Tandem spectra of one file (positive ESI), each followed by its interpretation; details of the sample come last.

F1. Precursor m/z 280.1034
97.019,1
109.020,3
118.049,1
119.033,3 (C4H7O4+ (C7H7N5 lost))
121.055,2
136.057,3
180.100,1
262.092,24 (C11H12N5O3+ (H2O lost))
263.105,4
265.111,1
278.195,2
280.104,100 (precursor)
-> [M+H]+ of C11H13N5O4; best candidate, uncertain: CN1CCN(c2ccc([N+](=O)[O-])c3no[n+]([O-])c23)CC1. Estimated probability 0.60. Retention time: 1.9 min.
Ranked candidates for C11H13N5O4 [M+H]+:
- CN1CCN(c2ccc([N+](=O)[O-])c3no[n+]([O-])c23)CC1, p=60%
- none of these, p=40%

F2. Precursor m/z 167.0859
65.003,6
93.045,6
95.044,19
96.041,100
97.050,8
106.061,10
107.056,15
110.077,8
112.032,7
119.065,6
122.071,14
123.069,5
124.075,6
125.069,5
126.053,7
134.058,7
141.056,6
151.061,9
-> Formula: undetermined. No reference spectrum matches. Retention time: 2.0 min.

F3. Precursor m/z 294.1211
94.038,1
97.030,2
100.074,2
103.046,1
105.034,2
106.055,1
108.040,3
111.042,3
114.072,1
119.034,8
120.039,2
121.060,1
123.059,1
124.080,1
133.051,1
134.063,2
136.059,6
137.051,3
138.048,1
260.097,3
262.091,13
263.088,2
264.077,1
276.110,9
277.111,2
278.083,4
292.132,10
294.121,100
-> Losses from the precursor: H2O to 276.110. Formula: undetermined. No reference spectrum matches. Retention time: 2.0 min.

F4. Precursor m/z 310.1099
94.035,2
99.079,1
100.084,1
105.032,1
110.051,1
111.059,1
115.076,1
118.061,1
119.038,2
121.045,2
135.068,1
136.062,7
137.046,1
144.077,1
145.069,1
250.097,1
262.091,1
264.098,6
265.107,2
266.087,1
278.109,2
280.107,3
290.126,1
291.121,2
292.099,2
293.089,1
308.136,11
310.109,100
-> Losses from the precursor: H2O to 292.099. Formula: undetermined. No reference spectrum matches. Retention time: 2.1 min.

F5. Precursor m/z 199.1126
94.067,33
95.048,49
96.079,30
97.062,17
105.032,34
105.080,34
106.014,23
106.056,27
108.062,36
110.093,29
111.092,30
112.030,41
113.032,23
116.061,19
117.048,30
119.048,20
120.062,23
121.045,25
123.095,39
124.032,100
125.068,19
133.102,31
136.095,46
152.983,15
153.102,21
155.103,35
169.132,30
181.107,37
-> Small ions: 133.102 C10H13+. Formula: undetermined. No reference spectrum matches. Retention time: 2.2 min.

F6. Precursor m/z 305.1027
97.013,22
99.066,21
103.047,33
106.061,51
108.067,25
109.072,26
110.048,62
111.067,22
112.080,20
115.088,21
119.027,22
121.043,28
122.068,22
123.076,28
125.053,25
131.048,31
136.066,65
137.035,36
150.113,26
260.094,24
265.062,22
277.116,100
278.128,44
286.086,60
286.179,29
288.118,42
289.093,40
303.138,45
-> Small ions: 150.113 C6H16NO3+. Formula: undetermined. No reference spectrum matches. Retention time: 2.2 min.

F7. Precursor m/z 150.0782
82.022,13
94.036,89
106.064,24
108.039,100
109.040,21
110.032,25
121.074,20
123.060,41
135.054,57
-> Ion formula C6H8N5+; adduct and structure open. Some main peaks are unassigned, so the spectrum may be mixed. Retention time: 2.6 min.

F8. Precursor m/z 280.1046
97.024,4
101.061,1 (C5H9O2+ (C6H5N5O2 lost))
109.037,1
110.029,4
119.031,6
123.069,1
135.050,1
136.061,13
137.047,4 (C5H5N4O+ (C6H9NO3 lost))
262.095,26 (C11H12N5O3+ (H2O lost))
263.106,2
264.073,2 (C10H10N5O4+ (CH4 lost))
278.107,1
280.104,100 (precursor)
-> C11H14N5O4+; most likely C11H13N5O4 as [M+H]+. No structure assigned. Estimated probability 0.72. Retention time: 2.7 min.
Ranked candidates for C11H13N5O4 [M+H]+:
- decoyinine, C=C1OC(CO)(n2cnc3c(N)ncnc32)C(O)C1O, p=31%
- CC(=O)C1OC(n2cnc3c(N)ncnc32)C(O)C1O, p=4%
- none of these, p=65%

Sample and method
Sample origin: Niallia circulans
Instrument: micrOTOF-Q II
Preparation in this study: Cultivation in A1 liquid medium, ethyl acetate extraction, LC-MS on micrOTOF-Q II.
Sample metadata: medium: A1 liquid medium; material: culture extract; extract: ethyl acetate
Data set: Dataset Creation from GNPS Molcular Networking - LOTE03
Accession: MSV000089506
